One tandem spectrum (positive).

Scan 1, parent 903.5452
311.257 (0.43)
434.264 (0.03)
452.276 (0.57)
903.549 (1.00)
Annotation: Probably LPE 16:1, C21H42NO7P, as [2M+H]+. Another ion of the same compound would help confirm this. Retention time: 1.2 min.
Annotated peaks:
311.257 C19H35O3+
434.264 C21H41NO6P+
452.276 C21H43NO7P+
903.549 precursor

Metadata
Species: Aedes albopictus
Sample: treatment: short day photoperiod (8h light:16h dark), diapause; time: 11 days post-oviposition; material: eggs; method: QTOF positive mode
Data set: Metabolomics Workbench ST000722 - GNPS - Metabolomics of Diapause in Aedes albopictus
Keywords: Metabolomics Workbench, ST000722, MS analysis
